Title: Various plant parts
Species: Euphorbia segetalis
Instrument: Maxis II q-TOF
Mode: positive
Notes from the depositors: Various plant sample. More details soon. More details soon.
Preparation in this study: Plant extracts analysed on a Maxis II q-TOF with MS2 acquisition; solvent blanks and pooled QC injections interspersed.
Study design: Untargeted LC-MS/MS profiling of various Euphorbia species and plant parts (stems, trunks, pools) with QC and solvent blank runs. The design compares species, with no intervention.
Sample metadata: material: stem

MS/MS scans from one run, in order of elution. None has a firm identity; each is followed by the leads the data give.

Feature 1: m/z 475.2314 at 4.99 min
297.1815 : 999 <C20H25O2+ (C6H10O6 lost)>; 475.2383 : 379; 313.1766 : 336 <C20H25O3+ (C6H10O5 lost)>; 298.1852 : 330; 295.1673 : 302 <C20H23O2+ (C6H12O6 lost)>; 315.1930 : 251 <C20H27O3+ (C6H8O5 lost)>; 373.2011 : 206 <C22H29O5+ (C4H6O3 lost)>; 267.1766 : 196; 357.2090 : 150 <C22H29O4+ (C4H6O4 lost)>; 225.1323 : 120 <C9H21O6+>; 314.1841 : 114; 239.1409 : 109 <C17H19O+>; 253.1548 : 109; 255.1347 : 109 <C17H19O2+>; 277.1529 : 107; 191.1018 : 105; 161.0977 : 101 <C11H13O+>; 227.1391 : 100
-> Ion formula probably C26H35O8+.

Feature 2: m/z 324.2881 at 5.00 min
324.2868 : 999 <C20H38NO2+ precursor>; 307.2612 : 215 <C20H35O2+ (NH3 lost)>; 95.0867 : 179 <C7H11+>; 306.2764 : 175 <C20H36NO+ (H2O lost)>; 245.2243 : 119 <C18H29+ (C2H9NO2 lost)>; 263.2401 : 116; 81.0717 : 88; 109.0997 : 87 <C8H13+>; 123.1169 : 84 <C9H15+>; 133.1012 : 45 <C10H13+ (C10H25NO2 lost)>; 121.1028 : 40 <C9H13+>; 147.1190 : 39; 189.1623 : 39; 97.1048 : 38; 93.0765 : 38; 135.1156 : 37 <C10H15+ (C10H23NO2 lost)>; 183.1009 : 34; 308.2612 : 33 <C19H34NO2+ (CH4 lost)>
-> C20H38NO2+; most likely C20H37NO2 as [M+H]+. No structure assigned.

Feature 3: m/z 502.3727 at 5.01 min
485.3474 : 999 <C27H49O7+ (NH3 lost)>; 502.3748 : 993 <C27H52NO7+ precursor>; 359.2054 : 643 <C18H31O7+ (C9H21N lost)>; 486.3533 : 300; 313.1782 : 249; 133.0862 : 246; 177.1125 : 184; 291.2311 : 173; 89.0628 : 128; 360.2063 : 97; 295.1687 : 97; 121.0626 : 79; 165.0906 : 73 <C10H13O2+>; 221.1373 : 66; 209.1141 : 59; 335.2579 : 58; 127.1466 : 46 <C9H19+>; 253.1500 : 42
-> C27H52NO7+; most likely C27H48O7 as [M+NH4]+. No structure assigned.
Structure candidates for C27H48O7 [M+NH4]+, most likely first: 0.50 CCCCCCC(C)(C)c1ccc(OCCOCCOCCOCCOCCOCCO)cc1 | 0.50 not listed

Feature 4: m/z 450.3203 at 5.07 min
255.2097 : 999 <C19H27+ (piece *C1(C)CCCC2(C)c3ccc(C(C)C)cc3CCC12)>; 433.2933 : 550 <C26H41O5+ (NH3 lost)>; 173.1321 : 542 <C13H17+>; 327.2301 : 330; 256.2135 : 195; 434.2983 : 145; 133.0855 : 101; 450.3212 : 87 <C26H44NO5+ precursor>; 151.0963 : 82 <C6H15O4+ (piece *OCCOCCOCCO)>; 328.2315 : 78; 174.1358 : 62; 185.1328 : 25
-> Likely CC(C)c1ccc2c(c1)CCC1C(C)(C(=O)OCCOCCOCCO)CCCC21C (C26H40O5, [M+NH4]+).
Structure candidates for C26H40O5 [M+NH4]+, most likely first: 0.70 CC(C)c1ccc2c(c1)CCC1C(C)(C(=O)OCCOCCOCCO)CCCC21C | 0.30 not listed

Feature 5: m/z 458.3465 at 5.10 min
441.3196 : 999 <C25H45O6+ (NH3 lost)>; 315.1799 : 985 <C16H27O6+ (C9H21N lost)>; 458.3466 : 370 <C25H48NO6+ precursor>; 442.3265 : 289; 316.1843 : 181; 165.0914 : 169 <C10H13O2+>; 133.0860 : 166; 89.0626 : 115; 456.2851 : 114; 121.0646 : 106 <C8H9O+>; 177.1112 : 103; 291.2301 : 72; 209.1132 : 64; 335.2586 : 63; 361.3266 : 62 <C21H45O4+ (C4H3NO2 lost)>; 456.3514 : 52; 227.1249 : 49 <C12H19O4+>; 441.3848 : 38
-> Tentatively CCCCCCC(C)(C)c1ccc(OCCOCCOCCOCCOCCO)cc1 or a related isomer (C25H44O6, [M+NH4]+).
Structure candidates for C25H44O6 [M+NH4]+, most likely first: 0.30 CCCCCCC(C)(C)c1ccc(OCCOCCOCCOCCOCCO)cc1 | 0.06 CCCCCCCCCc1ccc(OCCOCCOCCOCCOCCO)cc1 | 0.04 CCC(C)CCC(CC)c1ccc(OCCOCCOCCOCCOCCO)cc1 | 0.04 CCCCCC(C)(CC)c1ccc(OCCOCCOCCOCCOCCO)cc1 | 0.56 not listed

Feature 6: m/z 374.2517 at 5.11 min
185.0799 : 999 <C9H13O4+ (C10H23NO2 lost)>; 143.0697 : 502 <C7H11O3+>; 125.0597 : 362 <C7H9O2+>; 186.0826 : 161; 297.2037 : 63 <C17H29O4+ (C2H7NO2 lost)>; 97.0648 : 55 <C6H9O+>; 153.0526 : 29; 295.1653 : 26; 283.1560 : 23; 79.0562 : 23
-> C19H36NO6+; most likely C19H32O6 as [M+NH4]+. No structure assigned.

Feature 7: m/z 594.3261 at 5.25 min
475.2321 : 999 <C26H35O8+ (C5H13NO2 lost)>; 313.1791 : 914 <C20H25O3+>; 295.1686 : 823 <C20H23O2+>; 517.2800 : 722 <C29H41O8+ (C2H7NO2 lost)>; 267.1726 : 713 <C19H23O+>; 285.1846 : 435 <C19H25O2+>; 476.2345 : 354; 515.2624 : 292 <C29H39O8+ (C2H9NO2 lost)>; 373.2007 : 265 <C22H29O5+>; 355.1895 : 257 <C22H27O4+>; 415.2085 : 245 <C24H31O6+ (C7H17NO4 lost)>; 83.0510 : 235; 518.2828 : 229; 161.0952 : 222 <C11H13O+>; 296.1725 : 208; 225.1269 : 200 <C16H17O+>; 239.1416 : 188 <C17H19O+>; 314.1830 : 184
-> Tentatively CCC(C)C(=O)OC1C(C)C(=O)C23CC(C)C(OC(C)=O)C2(C=C(C)C(OC(C)=O)C(OC(C)=O)C2C1C2(C)C)O3 or a related isomer (C31H44O10, [M+NH4]+). Class: Prenol lipids.

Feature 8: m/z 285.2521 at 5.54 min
138.0902 : 999 <C8H12NO+ (C8H21NO lost)>; 156.1012 : 874 <C8H14NO2+ (C8H19N lost)>; 110.0973 : 128 <C7H12N+ (C9H21NO2 lost)>; 139.0934 : 121; 157.1045 : 91; 174.1139 : 59; 268.2290 : 47 <C16H30NO2+ (NH3 lost)>; 269.2356 : 41; 285.2504 : 36 <C16H33N2O2+ precursor>; 71.0851 : 27; 113.1323 : 23; 267.1824 : 20
-> C16H33N2O2+; most likely C16H29NO2 as [M+NH4]+. No structure assigned. This scan alone may not settle the call.
Structure candidates for C16H29NO2 [M+NH4]+, most likely first: 0.12 CCCCCCCCOC(=O)CCCCCCC#N (in silico) | 0.05 CCCCC(CC)COC(=O)CCCCCCC#N (in silico) | 0.83 not listed

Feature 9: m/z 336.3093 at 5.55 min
151.0951 : 999 <C6H15O4+ (C12H27N lost)>; 319.2823 : 763 <C18H39O4+ (NH3 lost)>; 89.0612 : 529; 133.0857 : 322; 320.2857 : 191; 152.0998 : 74; 107.0691 : 56 <C4H11O3+>; 90.0642 : 54; 85.1023 : 52 <C6H13+>; 169.1929 : 47 <C12H25+ (C6H17NO4 lost)>; 99.1160 : 45 <C7H15+>; 257.2455 : 41 <C16H33O2+ (C2H9NO2 lost)>; 213.2204 : 38; 71.0901 : 28; 275.2564 : 27; 113.1315 : 25
-> Tentatively Triethylene Glycol Monododecyl Ether, CCCCCCCCCCCCOCCOCCOCCO or a related isomer (C18H38O4, [M+NH4]+).
Structure candidates for C18H38O4 [M+NH4]+, most likely first: 0.70 Triethylene Glycol Monododecyl Ether, CCCCCCCCCCCCOCCOCCOCCO | 0.06 2-[2-[2-(10-methylundecoxy)ethoxy]ethoxy]ethanol, CC(C)CCCCCCCCCOCCOCCOCCO | 0.05 2-[2-[2-(3-methylundecoxy)ethoxy]ethoxy]ethanol, CCCCCCCCC(C)CCOCCOCCOCCO | 0.04 2-[2-[2-(9-methylundecoxy)ethoxy]ethoxy]ethanol, CCC(C)CCCCCCCCOCCOCCOCCO | 0.03 2-[2-[2-(5-methylundecoxy)ethoxy]ethoxy]ethanol, CCCCCCC(C)CCCCOCCOCCOCCO | 0.12 not listed

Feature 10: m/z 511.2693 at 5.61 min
293.1523 : 999 <C20H21O2+>; 311.1629 : 968 <C20H23O3+>; 511.2681 : 504 <C30H39O7+ precursor>; 275.1286 : 360 <C16H19O4+>; 411.2144 : 349 <C25H31O5+ (C5H8O2 lost)>; 83.0511 : 303; 265.1570 : 279 <C19H21O+>; 227.1047 : 231 <C15H15O2+>; 312.1653 : 210; 393.2030 : 208 <C25H29O4+ (C5H10O3 lost)>; 294.1552 : 184; 283.1677 : 178 <C19H23O2+>; 201.0904 : 173 <C13H13O2+>; 495.3879 : 126; 295.1658 : 123 <C20H23O2+>; 175.0737 : 112 <C11H11O2+>; 267.1375 : 108 <C18H19O2+>; 195.1159 : 105 <C15H15+>
-> C30H39O7+; most likely C30H38O7 as [M+H]+. No structure assigned.

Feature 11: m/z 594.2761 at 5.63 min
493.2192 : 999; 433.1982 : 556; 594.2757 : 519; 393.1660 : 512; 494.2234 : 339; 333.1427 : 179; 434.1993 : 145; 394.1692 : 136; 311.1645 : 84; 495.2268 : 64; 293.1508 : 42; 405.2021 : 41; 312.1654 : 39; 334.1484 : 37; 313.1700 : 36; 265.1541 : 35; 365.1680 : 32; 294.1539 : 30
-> Ranked ion formulas (unconfirmed): C26H44NO14+, score 0.27.

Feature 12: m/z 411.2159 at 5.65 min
311.1625 : 999 <C20H23O3+ (C5H8O2 lost)>; 293.1520 : 485 <C20H21O2+ (C5H10O3 lost)>; 312.1656 : 248; 265.1583 : 221 <C19H21O+ (C6H10O4 lost)>; 275.1392 : 181; 251.1402 : 152 <C18H19O+ (C7H12O4 lost)>; 233.1298 : 151 <C18H17+ (C7H14O5 lost)>; 283.1658 : 149 <C19H23O2+ (C6H8O3 lost)>; 247.1460 : 137 <C19H19+ (C6H12O5 lost)>; 83.0509 : 101 <C5H7O+>; 294.1550 : 93; 276.1439 : 87; 411.2158 : 86 <C25H31O5+ precursor>; 266.1580 : 82; 223.1126 : 69 <C16H15O+ (C9H16O4 lost)>; 209.0913 : 63; 250.1307 : 59; 237.1590 : 58
-> Ion formula probably C25H31O5+.

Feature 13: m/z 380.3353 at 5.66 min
363.3087 : 999 <C20H43O5+ (NH3 lost)>; 195.1223 : 507 <C8H19O5+ (C12H27N lost)>; 89.0605 : 295; 133.0851 : 272; 364.3119 : 258; 177.1116 : 124; 169.1957 : 59 <C12H25+>; 257.2478 : 56; 107.0707 : 50 <C4H11O3+>; 196.1263 : 46; 151.0959 : 43 <C6H15O4+>; 365.3157 : 38; 363.3682 : 34; 85.1027 : 29; 71.0879 : 23; 113.1295 : 23; 301.2726 : 21; 134.0867 : 21
-> Tentatively 3,6,9,12-Tetraoxatetracosan-1-ol, CCCCCCCCCCCCOCCOCCOCCOCCO or a related isomer (C20H42O5, [M+NH4]+). Class: Organooxygen compounds.
Structure candidates for C20H42O5 [M+NH4]+, most likely first: 0.58 3,6,9,12-Tetraoxatetracosan-1-ol, CCCCCCCCCCCCOCCOCCOCCOCCO | 0.42 not listed

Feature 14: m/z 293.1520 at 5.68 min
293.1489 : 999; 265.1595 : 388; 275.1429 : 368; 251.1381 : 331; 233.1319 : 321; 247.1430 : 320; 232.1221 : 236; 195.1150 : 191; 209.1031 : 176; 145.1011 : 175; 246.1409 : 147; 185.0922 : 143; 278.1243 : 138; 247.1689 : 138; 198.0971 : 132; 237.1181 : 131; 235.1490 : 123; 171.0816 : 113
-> Precursor loses H2O to 275.1429, C2H4O2 to 233.1319.

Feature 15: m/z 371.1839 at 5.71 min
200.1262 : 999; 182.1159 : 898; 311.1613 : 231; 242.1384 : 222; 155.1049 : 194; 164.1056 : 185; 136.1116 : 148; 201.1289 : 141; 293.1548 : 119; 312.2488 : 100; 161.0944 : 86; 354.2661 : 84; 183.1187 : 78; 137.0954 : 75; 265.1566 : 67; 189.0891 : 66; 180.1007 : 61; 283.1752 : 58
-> Precursor loses C2H4O2 to 311.1613, C5H7NO3 to 242.1384.

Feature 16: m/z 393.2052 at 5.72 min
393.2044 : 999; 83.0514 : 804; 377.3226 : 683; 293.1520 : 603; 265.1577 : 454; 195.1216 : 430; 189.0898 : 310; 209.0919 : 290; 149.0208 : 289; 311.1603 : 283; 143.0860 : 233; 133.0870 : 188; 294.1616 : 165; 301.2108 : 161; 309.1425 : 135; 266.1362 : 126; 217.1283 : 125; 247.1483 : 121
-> Ion formula probably C25H29O4+. This ion alone may not settle the call. Much of the strong signal is not assigned to this ion.

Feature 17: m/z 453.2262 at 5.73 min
453.2258 : 999 <C27H33O6+ precursor>; 353.1712 : 783 <C22H25O4+ (C5H8O2 lost)>; 293.1503 : 227 <C20H21O2+ (C7H12O4 lost)>; 83.0520 : 218; 354.1745 : 162; 322.2050 : 160; 393.1996 : 112; 378.2609 : 103; 266.1380 : 92; 248.1264 : 58; 311.1696 : 56; 312.1615 : 39; 294.1567 : 37; 266.1712 : 35; 267.1399 : 27; 265.1534 : 26; 365.2047 : 26; 379.2578 : 23
-> Ion formula probably C27H33O6+. This scan alone may not settle the call.

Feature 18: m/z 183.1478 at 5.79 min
156.1382 : 999 <C9H18NO+ (HCN lost)>; 183.1477 : 629 <C10H19N2O+ precursor>; 72.0837 : 618; 157.1452 : 90; 152.9130 : 30; 70.9669 : 30; 141.9570 : 30; 136.1094 : 28; 85.0682 : 27; 86.0740 : 27; 153.1196 : 27; 85.0407 : 25; 127.1099 : 25; 165.0875 : 25; 105.9201 : 24; 166.0851 : 24; 161.0969 : 24
-> C10H19N2O+; most likely C10H18N2O as [M+H]+. No structure assigned. This scan alone may not settle the call.
Structure candidates, most likely first: 0.07 N-(1-cyano-2-methylpropyl)-3-methylbutanamide, CC(C)CC(=O)NC(C#N)C(C)C as [M+H]+ | 0.04 Valrocemide, CCCC(CCC)C(=O)NCC(N)=O as [M+H-H2O]+ | 0.03 N-(1-cyano-2-methylpropyl)-2,2-dimethylpropanamide, CC(C)C(C#N)NC(=O)C(C)(C)C as [M+H]+ | 0.86 not listed

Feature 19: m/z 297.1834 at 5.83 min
215.1043 : 999 <C14H15O2+ (C6H10 lost)>; 297.1822 : 866 <C20H25O2+ precursor>; 241.1225 : 430 <C16H17O2+ (C4H8 lost)>; 263.2352 : 332; 227.1044 : 280 <C15H15O2+ (C5H10 lost)>; 280.2620 : 253; 159.0803 : 217 <C11H11O+ (C9H14O lost)>; 161.0592 : 214 <C10H9O2+ (C10H16 lost)>; 245.2282 : 192; 201.0898 : 180 <C13H13O2+ (C7H12 lost)>; 279.1720 : 178 <C20H23O+ (H2O lost)>; 109.0989 : 171; 191.1065 : 156 <C12H15O2+ (C8H10 lost)>; 281.1902 : 143; 173.0935 : 142; 223.1450 : 135; 239.1467 : 117; 203.1056 : 107 <C13H15O2+ (C7H10 lost)>
-> Ion formula probably C20H25O2+. This scan alone may not settle the call.

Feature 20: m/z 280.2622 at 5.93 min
280.2625 : 999 <C18H34NO+ precursor>; 263.2360 : 890 <C18H31O+ (NH3 lost)>; 245.2247 : 864 <C18H29+ (H2O + NH3 lost)>; 109.1010 : 315 <C8H13+ (C10H21NO lost)>; 95.0848 : 281 <C7H11+ (C11H23NO lost)>; 179.1785 : 259 <C13H23+ (C5H11NO lost)>; 149.0231 : 252; 83.0873 : 230 <C6H11+ (C12H23NO lost)>; 149.1305 : 227 <C11H17+ (C7H17NO lost)>; 121.1026 : 220 <C9H13+ (C9H21NO lost)>; 147.1167 : 216 <C11H15+ (C7H19NO lost)>; 163.1467 : 203 <C12H19+ (C6H15NO lost)>; 165.1611 : 190; 161.1321 : 184; 137.1333 : 180 <C10H17+ (C8H17NO lost)>; 175.1455 : 174; 246.2254 : 170; 264.2379 : 164
-> Tentatively the lipid FA 18:2 amide (C18H33NO, [M+H]+).

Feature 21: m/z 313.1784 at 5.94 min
313.1785 : 999 <C20H25O3+ precursor>; 295.1683 : 130 <C20H23O2+ (H2O lost)>; 267.1730 : 82 <C19H23O+ (CH2O2 lost)>; 207.1145 : 54 <C16H15+ (C4H10O3 lost)>; 253.1212 : 52 <C17H17O2+ (C3H8O lost)>; 123.0795 : 51 <C8H11O+ (C12H14O2 lost)>; 209.1283 : 45; 225.1265 : 44 <C16H17O+ (C4H8O2 lost)>; 277.1538 : 38; 173.1309 : 35 <C13H17+ (C7H8O3 lost)>; 121.0666 : 35; 191.1060 : 33 <C12H15O2+ (C8H10O lost)>; 297.2419 : 33; 235.1140 : 30 <C17H15O+ (C3H10O2 lost)>; 285.1898 : 29; 217.1265 : 29; 199.1104 : 28 <C14H15O+ (C6H10O2 lost)>; 211.1116 : 27 <C15H15O+ (C5H10O2 lost)>
-> Ion formula probably C20H25O3+.

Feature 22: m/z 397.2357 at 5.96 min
395.2204 : 999; 297.1833 : 879 <C20H25O2+ (C5H8O2 lost)>; 83.0503 : 546 <C5H7O+>; 397.2318 : 470; 279.1729 : 464 <C20H23O+ (C5H10O3 lost)>; 295.1696 : 410 <C20H23O2+ (C5H10O2 lost)>; 378.3265 : 385; 269.1921 : 225 <C19H25O+ (C6H8O3 lost)>; 161.0959 : 203 <C11H13O+>; 298.1842 : 175; 195.1186 : 173 <C15H15+>; 196.1280 : 167; 159.0798 : 143 <C11H11O+>; 213.1186 : 143; 241.1595 : 143 <C17H21O+ (C8H12O3 lost)>; 269.2010 : 135; 201.0873 : 133; 379.3281 : 132
-> Ion formula probably C25H33O4+.

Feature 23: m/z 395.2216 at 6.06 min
395.2207 : 999 <C25H31O4+ precursor>; 295.1676 : 724 <C20H23O2+ (C5H8O2 lost)>; 83.0508 : 172 <C5H7O+>; 296.1699 : 154; 195.1215 : 113; 377.3255 : 83; 277.1560 : 75 <C20H21O+ (C5H10O3 lost)>; 267.1730 : 63 <C19H23O+ (C6H8O3 lost)>; 225.1269 : 50 <C16H17O+ (C9H14O3 lost)>; 311.1588 : 36; 211.1132 : 36 <C15H15O+ (C10H16O3 lost)>; 337.1780 : 25; 133.0858 : 25; 253.1211 : 23; 378.3296 : 22; 353.1687 : 21; 278.1597 : 19; 297.1728 : 19
-> Ion formula probably C25H31O4+.

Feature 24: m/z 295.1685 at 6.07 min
295.1672 : 999 <C20H23O2+ precursor>; 267.1729 : 202 <C19H23O+ (CO lost)>; 277.1589 : 196 <C20H21O+ (H2O lost)>; 249.1604 : 117 <C19H21+ (CH2O2 lost)>; 211.1100 : 117 <C15H15O+ (C5H8O lost)>; 225.1244 : 95 <C16H17O+ (C4H6O lost)>; 173.0979 : 92; 237.1263 : 92 <C17H17O+ (C3H6O lost)>; 199.1086 : 78; 253.1559 : 77 <C18H21O+ (C2H2O lost)>; 253.1259 : 73; 213.1239 : 70; 195.1116 : 53; 262.1304 : 49; 185.0972 : 47 <C13H13O+ (C7H10O lost)>; 209.1295 : 46; 161.0954 : 45 <C11H13O+ (C9H10O lost)>; 196.0892 : 45
-> Ion formula probably C20H23O2+. This scan alone may not settle the call.

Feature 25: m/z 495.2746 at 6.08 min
295.1678 : 999 <C20H23O2+>; 395.2212 : 316 <C25H31O4+ (C5H8O2 lost)>; 296.1716 : 221; 495.2709 : 217 <C30H39O6+ precursor>; 267.1733 : 199 <C19H23O+>; 313.1778 : 181 <C20H25O3+ (C10H14O3 lost)>; 83.0508 : 177 <C5H7O+>; 249.1622 : 163 <C19H21+>; 277.1566 : 157 <C20H21O+>; 211.1109 : 97 <C15H15O+>; 396.2243 : 89; 311.1651 : 65 <C20H23O3+ (C10H16O3 lost)>; 159.0804 : 49 <C11H11O+>; 213.1251 : 46 <C15H17O+>; 250.1640 : 42; 137.0943 : 41 <C9H13O+>; 253.1202 : 37; 297.1776 : 36
-> Ion formula probably C30H39O6+.
